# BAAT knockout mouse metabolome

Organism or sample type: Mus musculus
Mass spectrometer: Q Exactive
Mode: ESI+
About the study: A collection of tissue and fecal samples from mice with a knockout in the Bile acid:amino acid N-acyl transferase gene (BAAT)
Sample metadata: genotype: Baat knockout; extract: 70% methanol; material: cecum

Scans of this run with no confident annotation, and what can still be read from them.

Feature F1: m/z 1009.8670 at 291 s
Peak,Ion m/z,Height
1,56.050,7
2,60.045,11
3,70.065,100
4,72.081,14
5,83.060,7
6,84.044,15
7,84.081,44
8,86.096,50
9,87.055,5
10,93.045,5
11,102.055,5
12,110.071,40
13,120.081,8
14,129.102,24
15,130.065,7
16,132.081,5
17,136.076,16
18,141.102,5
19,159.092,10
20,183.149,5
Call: Low-mass fragments fit 159.092 C10H11N2+, 141.102 C7H13N2O+, 136.076 C8H10NO+, 132.081 C9H10N+, 130.065 C9H8N+, 129.102 C6H13N2O+, 120.081 C8H10N+, 110.071 C5H8N3+, 87.055 C3H7N2O+, 86.096 C5H12N+, 84.081 C5H10N+, 84.044 C4H6NO+, 83.060 C4H7N2+, 72.081 C4H10N+, 70.065 C4H8N+, 60.045 C2H6NO+, 56.050 C3H6N+. Possible markers: 136.076 (tyrosine immonium), 110.071 (histidine immonium), 86.096 (leucine or isoleucine immonium). No confident formula. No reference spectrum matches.

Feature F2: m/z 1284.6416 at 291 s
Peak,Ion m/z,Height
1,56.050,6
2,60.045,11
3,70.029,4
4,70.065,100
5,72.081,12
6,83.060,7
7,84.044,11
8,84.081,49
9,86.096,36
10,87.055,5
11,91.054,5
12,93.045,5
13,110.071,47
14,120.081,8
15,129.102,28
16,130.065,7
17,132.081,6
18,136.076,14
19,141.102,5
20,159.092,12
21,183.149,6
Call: Low-mass fragments fit 159.092 C10H11N2+, 141.102 C7H13N2O+, 136.076 C8H10NO+, 132.081 C9H10N+, 130.065 C9H8N+, 129.102 C6H13N2O+, 120.081 C8H10N+, 110.071 C5H8N3+, 86.096 C5H12N+, 84.081 C5H10N+, 84.044 C4H6NO+, 83.060 C4H7N2+, 72.081 C4H10N+, 70.065 C4H8N+, 60.045 C2H6NO+, 56.050 C3H6N+. Possible markers: 110.071 (histidine immonium), 86.096 (leucine or isoleucine immonium), 84.081 (lysine or pipecolate immonium). No confident formula. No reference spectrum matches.

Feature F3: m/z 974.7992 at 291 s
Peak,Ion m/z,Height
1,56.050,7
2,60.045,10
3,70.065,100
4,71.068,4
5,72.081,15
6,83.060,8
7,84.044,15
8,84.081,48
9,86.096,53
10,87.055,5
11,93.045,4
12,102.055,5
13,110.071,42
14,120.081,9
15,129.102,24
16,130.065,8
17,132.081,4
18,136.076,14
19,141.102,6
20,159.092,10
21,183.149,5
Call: Low-mass fragments fit 159.092 C10H11N2+, 141.102 C7H13N2O+, 136.076 C8H10NO+, 130.065 C9H8N+, 129.102 C6H13N2O+, 120.081 C8H10N+, 110.071 C5H8N3+, 102.055 C4H8NO2+, 87.055 C3H7N2O+, 86.096 C5H12N+, 84.081 C5H10N+, 84.044 C4H6NO+, 83.060 C4H7N2+, 72.081 C4H10N+, 70.065 C4H8N+, 60.045 C2H6NO+, 56.050 C3H6N+. Possible markers: 110.071 (histidine immonium), 86.096 (leucine or isoleucine immonium), 84.081 (lysine or pipecolate immonium). No confident formula. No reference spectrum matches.

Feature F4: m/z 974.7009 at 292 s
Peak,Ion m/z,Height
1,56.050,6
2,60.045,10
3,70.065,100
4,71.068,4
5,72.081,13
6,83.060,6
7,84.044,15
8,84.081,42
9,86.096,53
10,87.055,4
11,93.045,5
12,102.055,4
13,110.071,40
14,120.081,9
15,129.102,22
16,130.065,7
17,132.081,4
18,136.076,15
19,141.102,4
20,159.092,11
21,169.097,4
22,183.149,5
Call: Low-mass fragments fit 159.092 C10H11N2+, 136.076 C8H10NO+, 130.065 C9H8N+, 129.102 C6H13N2O+, 120.081 C8H10N+, 110.071 C5H8N3+, 86.096 C5H12N+, 84.081 C5H10N+, 84.044 C4H6NO+, 83.060 C4H7N2+, 72.081 C4H10N+, 70.065 C4H8N+, 60.045 C2H6NO+, 56.050 C3H6N+. Possible markers: 110.071 (histidine immonium), 86.096 (leucine or isoleucine immonium), 84.081 (lysine or pipecolate immonium). No confident formula. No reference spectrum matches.

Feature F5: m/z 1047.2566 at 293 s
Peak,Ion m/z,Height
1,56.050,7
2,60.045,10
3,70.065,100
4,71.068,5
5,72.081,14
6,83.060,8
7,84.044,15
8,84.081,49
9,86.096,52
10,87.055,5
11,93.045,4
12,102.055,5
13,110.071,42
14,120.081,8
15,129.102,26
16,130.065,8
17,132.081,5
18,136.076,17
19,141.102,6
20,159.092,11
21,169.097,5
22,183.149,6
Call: Low-mass fragments fit 159.092 C10H11N2+, 141.102 C7H13N2O+, 136.076 C8H10NO+, 132.081 C9H10N+, 130.065 C9H8N+, 129.102 C6H13N2O+, 120.081 C8H10N+, 110.071 C5H8N3+, 87.055 C3H7N2O+, 86.096 C5H12N+, 84.081 C5H10N+, 84.044 C4H6NO+, 83.060 C4H7N2+, 72.081 C4H10N+, 70.065 C4H8N+, 60.045 C2H6NO+, 56.050 C3H6N+. Possible markers: 136.076 (tyrosine immonium), 110.071 (histidine immonium), 86.096 (leucine or isoleucine immonium). No confident formula. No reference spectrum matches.

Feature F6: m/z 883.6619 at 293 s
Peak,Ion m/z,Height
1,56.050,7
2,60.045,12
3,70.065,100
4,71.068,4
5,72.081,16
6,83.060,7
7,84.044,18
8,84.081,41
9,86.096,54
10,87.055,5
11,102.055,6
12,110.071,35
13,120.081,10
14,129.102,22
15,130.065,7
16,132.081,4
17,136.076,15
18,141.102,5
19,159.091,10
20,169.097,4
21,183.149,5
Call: Low-mass fragments fit 159.091 C10H11N2+, 136.076 C8H10NO+, 130.065 C9H8N+, 129.102 C6H13N2O+, 120.081 C8H10N+, 110.071 C5H8N3+, 102.055 C4H8NO2+, 87.055 C3H7N2O+, 86.096 C5H12N+, 84.081 C5H10N+, 84.044 C4H6NO+, 83.060 C4H7N2+, 72.081 C4H10N+, 70.065 C4H8N+, 60.045 C2H6NO+, 56.050 C3H6N+. Possible markers: 110.071 (histidine immonium), 86.096 (leucine or isoleucine immonium), 84.081 (lysine or pipecolate immonium). No confident formula. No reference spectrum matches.

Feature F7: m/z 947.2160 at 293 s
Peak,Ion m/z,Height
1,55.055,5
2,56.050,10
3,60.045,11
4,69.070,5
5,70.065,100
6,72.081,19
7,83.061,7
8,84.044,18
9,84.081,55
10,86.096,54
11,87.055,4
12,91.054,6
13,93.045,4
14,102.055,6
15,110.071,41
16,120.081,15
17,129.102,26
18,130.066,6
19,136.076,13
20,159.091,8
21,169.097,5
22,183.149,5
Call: Low-mass fragments fit 159.091 C10H11N2+, 136.076 C8H10NO+, 129.102 C6H13N2O+, 120.081 C8H10N+, 110.071 C5H8N3+, 102.055 C4H8NO2+, 91.054 C7H7+, 86.096 C5H12N+, 84.081 C5H10N+, 84.044 C4H6NO+, 83.061 C4H7N2+, 72.081 C4H10N+, 70.065 C4H8N+, 60.045 C2H6NO+, 56.050 C3H6N+, 55.055 C4H7+. Possible markers: 110.071 (histidine immonium), 86.096 (leucine or isoleucine immonium), 84.081 (lysine or pipecolate immonium). No confident formula. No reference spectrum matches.

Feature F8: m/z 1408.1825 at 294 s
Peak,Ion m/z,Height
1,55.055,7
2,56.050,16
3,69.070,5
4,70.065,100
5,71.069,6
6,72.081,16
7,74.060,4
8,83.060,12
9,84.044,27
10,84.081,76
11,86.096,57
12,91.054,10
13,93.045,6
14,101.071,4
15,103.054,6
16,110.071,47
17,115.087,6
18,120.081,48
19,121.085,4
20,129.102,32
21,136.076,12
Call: Low-mass fragments fit 136.076 C8H10NO+, 129.102 C6H13N2O+, 120.081 C8H10N+, 115.087 C5H11N2O+, 110.071 C5H8N3+, 103.054 C8H7+, 93.045 C5H5N2+, 91.054 C7H7+, 86.096 C5H12N+, 84.081 C5H10N+, 84.044 C4H6NO+, 83.060 C4H7N2+, 72.081 C4H10N+, 70.065 C4H8N+, 56.050 C3H6N+, 55.055 C4H7+. Possible markers: 120.081 (phenylalanine immonium), 110.071 (histidine immonium), 86.096 (leucine or isoleucine immonium). No confident formula. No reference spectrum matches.

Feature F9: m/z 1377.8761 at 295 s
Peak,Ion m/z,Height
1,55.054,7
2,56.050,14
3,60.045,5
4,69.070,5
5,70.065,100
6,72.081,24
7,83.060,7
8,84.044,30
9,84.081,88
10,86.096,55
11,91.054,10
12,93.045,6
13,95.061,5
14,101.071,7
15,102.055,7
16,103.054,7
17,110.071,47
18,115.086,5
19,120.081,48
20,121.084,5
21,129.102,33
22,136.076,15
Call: Low-mass fragments fit 136.076 C8H10NO+, 129.102 C6H13N2O+, 120.081 C8H10N+, 110.071 C5H8N3+, 103.054 C8H7+, 102.055 C4H8NO2+, 101.071 C4H9N2O+, 95.061 C5H7N2+, 93.045 C5H5N2+, 91.054 C7H7+, 86.096 C5H12N+, 84.081 C5H10N+, 84.044 C4H6NO+, 83.060 C4H7N2+, 72.081 C4H10N+, 70.065 C4H8N+, 60.045 C2H6NO+, 56.050 C3H6N+, 55.054 C4H7+. Possible markers: 136.076 (tyrosine immonium), 120.081 (phenylalanine immonium), 110.071 (histidine immonium). No confident formula. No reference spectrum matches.

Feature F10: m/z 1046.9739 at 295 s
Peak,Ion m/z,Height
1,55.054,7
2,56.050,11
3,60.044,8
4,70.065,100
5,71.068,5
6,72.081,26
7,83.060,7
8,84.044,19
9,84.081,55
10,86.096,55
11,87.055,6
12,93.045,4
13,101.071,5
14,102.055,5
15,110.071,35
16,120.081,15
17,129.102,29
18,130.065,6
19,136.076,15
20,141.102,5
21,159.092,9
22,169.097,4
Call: Low-mass fragments fit 159.092 C10H11N2+, 141.102 C7H13N2O+, 136.076 C8H10NO+, 130.065 C9H8N+, 129.102 C6H13N2O+, 120.081 C8H10N+, 110.071 C5H8N3+, 87.055 C3H7N2O+, 86.096 C5H12N+, 84.081 C5H10N+, 84.044 C4H6NO+, 83.060 C4H7N2+, 72.081 C4H10N+, 70.065 C4H8N+, 60.044 C2H6NO+, 56.050 C3H6N+, 55.054 C4H7+. Possible markers: 110.071 (histidine immonium), 86.096 (leucine or isoleucine immonium), 84.081 (lysine or pipecolate immonium). No confident formula. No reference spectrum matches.

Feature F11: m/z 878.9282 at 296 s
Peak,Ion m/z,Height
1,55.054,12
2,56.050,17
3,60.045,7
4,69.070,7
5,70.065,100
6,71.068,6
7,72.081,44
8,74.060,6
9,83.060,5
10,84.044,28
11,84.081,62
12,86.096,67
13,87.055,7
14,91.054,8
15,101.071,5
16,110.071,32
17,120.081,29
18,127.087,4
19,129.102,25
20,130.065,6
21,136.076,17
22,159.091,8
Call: Low-mass fragments fit 159.091 C10H11N2+, 136.076 C8H10NO+, 130.065 C9H8N+, 129.102 C6H13N2O+, 120.081 C8H10N+, 110.071 C5H8N3+, 101.071 C4H9N2O+, 91.054 C7H7+, 87.055 C3H7N2O+, 86.096 C5H12N+, 84.081 C5H10N+, 84.044 C4H6NO+, 74.060 C3H8NO+, 72.081 C4H10N+, 70.065 C4H8N+, 69.070 C5H9+, 60.045 C2H6NO+, 56.050 C3H6N+, 55.054 C4H7+. Possible markers: 136.076 (tyrosine immonium), 120.081 (phenylalanine immonium), 110.071 (histidine immonium). No confident formula. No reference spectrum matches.

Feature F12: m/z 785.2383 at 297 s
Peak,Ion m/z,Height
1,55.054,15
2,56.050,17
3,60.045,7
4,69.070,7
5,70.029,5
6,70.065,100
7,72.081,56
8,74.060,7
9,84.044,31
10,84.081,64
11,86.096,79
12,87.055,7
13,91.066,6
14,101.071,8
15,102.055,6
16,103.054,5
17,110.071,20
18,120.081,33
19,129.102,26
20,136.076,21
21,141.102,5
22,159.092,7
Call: Low-mass fragments fit 159.092 C10H11N2+, 141.102 C7H13N2O+, 136.076 C8H10NO+, 129.102 C6H13N2O+, 120.081 C8H10N+, 110.071 C5H8N3+, 103.054 C8H7+, 102.055 C4H8NO2+, 101.071 C4H9N2O+, 87.055 C3H7N2O+, 86.096 C5H12N+, 84.081 C5H10N+, 84.044 C4H6NO+, 74.060 C3H8NO+, 72.081 C4H10N+, 70.065 C4H8N+, 70.029 C3H4NO+, 69.070 C5H9+, 60.045 C2H6NO+, 56.050 C3H6N+, 55.054 C4H7+. Possible markers: 136.076 (tyrosine immonium), 120.081 (phenylalanine immonium), 110.071 (histidine immonium). No confident formula. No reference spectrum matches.

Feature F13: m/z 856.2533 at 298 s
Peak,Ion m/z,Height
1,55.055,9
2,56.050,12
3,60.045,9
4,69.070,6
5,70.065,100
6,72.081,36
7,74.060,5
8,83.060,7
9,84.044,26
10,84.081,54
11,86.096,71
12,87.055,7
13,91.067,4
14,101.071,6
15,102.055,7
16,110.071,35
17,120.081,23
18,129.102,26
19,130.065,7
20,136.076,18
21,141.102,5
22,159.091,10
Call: Low-mass fragments fit 159.091 C10H11N2+, 136.076 C8H10NO+, 130.065 C9H8N+, 129.102 C6H13N2O+, 120.081 C8H10N+, 110.071 C5H8N3+, 102.055 C4H8NO2+, 101.071 C4H9N2O+, 87.055 C3H7N2O+, 86.096 C5H12N+, 84.081 C5H10N+, 84.044 C4H6NO+, 83.060 C4H7N2+, 72.081 C4H10N+, 70.065 C4H8N+, 69.070 C5H9+, 60.045 C2H6NO+, 56.050 C3H6N+, 55.055 C4H7+. Possible markers: 136.076 (tyrosine immonium), 120.081 (phenylalanine immonium), 110.071 (histidine immonium). No confident formula. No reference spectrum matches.

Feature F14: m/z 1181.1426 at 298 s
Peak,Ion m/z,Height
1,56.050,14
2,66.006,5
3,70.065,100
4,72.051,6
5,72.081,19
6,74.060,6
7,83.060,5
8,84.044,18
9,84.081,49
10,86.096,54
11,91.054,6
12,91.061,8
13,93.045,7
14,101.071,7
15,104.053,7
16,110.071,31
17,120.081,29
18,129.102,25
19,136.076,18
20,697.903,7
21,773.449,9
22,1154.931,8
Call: Low-mass fragments fit 136.076 C8H10NO+, 129.102 C6H13N2O+, 120.081 C8H10N+, 110.071 C5H8N3+, 101.071 C4H9N2O+, 93.045 C5H5N2+, 91.054 C7H7+, 86.096 C5H12N+, 84.081 C5H10N+, 84.044 C4H6NO+, 83.060 C4H7N2+, 74.060 C3H8NO+, 72.081 C4H10N+, 70.065 C4H8N+, 56.050 C3H6N+. Possible markers: 136.076 (tyrosine immonium), 120.081 (phenylalanine immonium), 110.071 (histidine immonium). No confident formula. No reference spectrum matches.

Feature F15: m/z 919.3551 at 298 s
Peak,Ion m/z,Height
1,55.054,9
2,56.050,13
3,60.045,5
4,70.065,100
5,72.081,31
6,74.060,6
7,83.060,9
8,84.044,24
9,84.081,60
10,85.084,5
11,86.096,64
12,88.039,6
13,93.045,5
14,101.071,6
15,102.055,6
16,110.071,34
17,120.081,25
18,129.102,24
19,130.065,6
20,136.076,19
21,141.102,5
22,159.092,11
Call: Low-mass fragments fit 159.092 C10H11N2+, 136.076 C8H10NO+, 130.065 C9H8N+, 129.102 C6H13N2O+, 120.081 C8H10N+, 110.071 C5H8N3+, 102.055 C4H8NO2+, 101.071 C4H9N2O+, 93.045 C5H5N2+, 88.039 C3H6NO2+, 86.096 C5H12N+, 84.081 C5H10N+, 84.044 C4H6NO+, 83.060 C4H7N2+, 74.060 C3H8NO+, 72.081 C4H10N+, 70.065 C4H8N+, 56.050 C3H6N+, 55.054 C4H7+. Possible markers: 136.076 (tyrosine immonium), 120.081 (phenylalanine immonium), 110.071 (histidine immonium). No confident formula. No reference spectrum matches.

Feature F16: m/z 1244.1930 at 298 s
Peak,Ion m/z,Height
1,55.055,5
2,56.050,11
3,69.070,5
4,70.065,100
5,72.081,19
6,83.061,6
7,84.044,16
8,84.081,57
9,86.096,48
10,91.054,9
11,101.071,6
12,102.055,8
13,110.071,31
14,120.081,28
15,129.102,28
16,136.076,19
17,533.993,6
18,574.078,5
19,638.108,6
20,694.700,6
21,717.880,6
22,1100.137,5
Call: Low-mass fragments fit 136.076 C8H10NO+, 129.102 C6H13N2O+, 120.081 C8H10N+, 110.071 C5H8N3+, 102.055 C4H8NO2+, 101.071 C4H9N2O+, 91.054 C7H7+, 86.096 C5H12N+, 84.081 C5H10N+, 84.044 C4H6NO+, 83.061 C4H7N2+, 72.081 C4H10N+, 70.065 C4H8N+, 69.070 C5H9+, 56.050 C3H6N+, 55.055 C4H7+. Possible markers: 136.076 (tyrosine immonium), 120.081 (phenylalanine immonium), 110.071 (histidine immonium). No confident formula. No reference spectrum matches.

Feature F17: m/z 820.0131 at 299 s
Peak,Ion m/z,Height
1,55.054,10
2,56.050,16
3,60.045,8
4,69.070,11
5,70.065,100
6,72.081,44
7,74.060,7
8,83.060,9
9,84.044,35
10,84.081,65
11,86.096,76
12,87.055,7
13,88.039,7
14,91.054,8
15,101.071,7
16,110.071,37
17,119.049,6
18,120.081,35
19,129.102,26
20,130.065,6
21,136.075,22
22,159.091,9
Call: Low-mass fragments fit 159.091 C10H11N2+, 136.075 C8H10NO+, 130.065 C9H8N+, 129.102 C6H13N2O+, 120.081 C8H10N+, 110.071 C5H8N3+, 101.071 C4H9N2O+, 91.054 C7H7+, 88.039 C3H6NO2+, 87.055 C3H7N2O+, 86.096 C5H12N+, 84.081 C5H10N+, 84.044 C4H6NO+, 83.060 C4H7N2+, 74.060 C3H8NO+, 72.081 C4H10N+, 70.065 C4H8N+, 69.070 C5H9+, 60.045 C2H6NO+, 56.050 C3H6N+, 55.054 C4H7+. Possible markers: 136.075 (tyrosine immonium), 120.081 (phenylalanine immonium), 110.071 (histidine immonium). No confident formula. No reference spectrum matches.

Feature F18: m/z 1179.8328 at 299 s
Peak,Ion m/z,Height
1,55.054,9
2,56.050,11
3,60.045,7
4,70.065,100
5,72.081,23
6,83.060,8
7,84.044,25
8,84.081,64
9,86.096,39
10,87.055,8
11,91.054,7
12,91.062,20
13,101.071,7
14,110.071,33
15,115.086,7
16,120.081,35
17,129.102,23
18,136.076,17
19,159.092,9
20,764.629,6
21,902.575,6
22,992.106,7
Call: Low-mass fragments fit 159.092 C10H11N2+, 136.076 C8H10NO+, 129.102 C6H13N2O+, 120.081 C8H10N+, 115.086 C5H11N2O+, 110.071 C5H8N3+, 101.071 C4H9N2O+, 91.054 C7H7+, 87.055 C3H7N2O+, 86.096 C5H12N+, 84.081 C5H10N+, 84.044 C4H6NO+, 83.060 C4H7N2+, 72.081 C4H10N+, 70.065 C4H8N+, 60.045 C2H6NO+, 56.050 C3H6N+, 55.054 C4H7+. Possible markers: 136.076 (tyrosine immonium), 120.081 (phenylalanine immonium), 110.071 (histidine immonium). No confident formula. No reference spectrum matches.

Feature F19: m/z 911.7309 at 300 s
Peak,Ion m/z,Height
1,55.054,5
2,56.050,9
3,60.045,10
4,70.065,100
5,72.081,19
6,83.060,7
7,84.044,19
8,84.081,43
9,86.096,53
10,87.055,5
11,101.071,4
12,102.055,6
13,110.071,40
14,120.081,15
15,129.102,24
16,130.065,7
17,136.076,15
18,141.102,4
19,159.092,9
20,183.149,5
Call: Low-mass fragments fit 159.092 C10H11N2+, 136.076 C8H10NO+, 130.065 C9H8N+, 129.102 C6H13N2O+, 120.081 C8H10N+, 110.071 C5H8N3+, 102.055 C4H8NO2+, 86.096 C5H12N+, 84.081 C5H10N+, 84.044 C4H6NO+, 83.060 C4H7N2+, 72.081 C4H10N+, 70.065 C4H8N+, 60.045 C2H6NO+, 56.050 C3H6N+. Possible markers: 110.071 (histidine immonium), 86.096 (leucine or isoleucine immonium), 84.081 (lysine or pipecolate immonium). No confident formula. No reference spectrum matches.

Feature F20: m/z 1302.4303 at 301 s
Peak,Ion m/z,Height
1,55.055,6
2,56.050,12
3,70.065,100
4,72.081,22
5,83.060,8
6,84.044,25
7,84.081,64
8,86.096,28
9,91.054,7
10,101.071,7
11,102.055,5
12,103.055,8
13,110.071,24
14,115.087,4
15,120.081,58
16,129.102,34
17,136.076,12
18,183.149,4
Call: Low-mass fragments fit 136.076 C8H10NO+, 129.102 C6H13N2O+, 120.081 C8H10N+, 110.071 C5H8N3+, 103.055 C8H7+, 102.055 C4H8NO2+, 101.071 C4H9N2O+, 91.054 C7H7+, 86.096 C5H12N+, 84.081 C5H10N+, 84.044 C4H6NO+, 83.060 C4H7N2+, 72.081 C4H10N+, 70.065 C4H8N+, 56.050 C3H6N+, 55.055 C4H7+. Possible markers: 120.081 (phenylalanine immonium), 110.071 (histidine immonium), 86.096 (leucine or isoleucine immonium). No confident formula. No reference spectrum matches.

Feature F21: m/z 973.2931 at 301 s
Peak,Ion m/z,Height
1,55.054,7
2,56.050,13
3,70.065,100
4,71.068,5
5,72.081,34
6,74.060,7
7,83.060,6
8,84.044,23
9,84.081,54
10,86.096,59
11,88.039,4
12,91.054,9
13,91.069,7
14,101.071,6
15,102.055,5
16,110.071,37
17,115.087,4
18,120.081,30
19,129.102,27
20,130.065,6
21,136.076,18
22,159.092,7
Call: Low-mass fragments fit 159.092 C10H11N2+, 136.076 C8H10NO+, 130.065 C9H8N+, 129.102 C6H13N2O+, 120.081 C8H10N+, 110.071 C5H8N3+, 102.055 C4H8NO2+, 101.071 C4H9N2O+, 91.054 C7H7+, 86.096 C5H12N+, 84.081 C5H10N+, 84.044 C4H6NO+, 83.060 C4H7N2+, 74.060 C3H8NO+, 72.081 C4H10N+, 70.065 C4H8N+, 56.050 C3H6N+, 55.054 C4H7+. Possible markers: 136.076 (tyrosine immonium), 120.081 (phenylalanine immonium), 110.071 (histidine immonium). No confident formula. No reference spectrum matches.

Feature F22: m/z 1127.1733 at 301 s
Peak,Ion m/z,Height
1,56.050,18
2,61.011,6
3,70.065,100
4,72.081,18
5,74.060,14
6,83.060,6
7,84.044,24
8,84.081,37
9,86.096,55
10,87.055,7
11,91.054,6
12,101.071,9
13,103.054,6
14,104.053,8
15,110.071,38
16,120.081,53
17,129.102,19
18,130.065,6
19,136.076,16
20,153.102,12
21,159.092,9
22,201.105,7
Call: Low-mass fragments fit 159.092 C10H11N2+, 153.102 C8H13N2O+, 136.076 C8H10NO+, 130.065 C9H8N+, 129.102 C6H13N2O+, 120.081 C8H10N+, 110.071 C5H8N3+, 103.054 C8H7+, 101.071 C4H9N2O+, 91.054 C7H7+, 87.055 C3H7N2O+, 86.096 C5H12N+, 84.081 C5H10N+, 84.044 C4H6NO+, 83.060 C4H7N2+, 74.060 C3H8NO+, 72.081 C4H10N+, 70.065 C4H8N+, 56.050 C3H6N+. Possible markers: 136.076 (tyrosine immonium), 120.081 (phenylalanine immonium), 110.071 (histidine immonium). No confident formula. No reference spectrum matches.
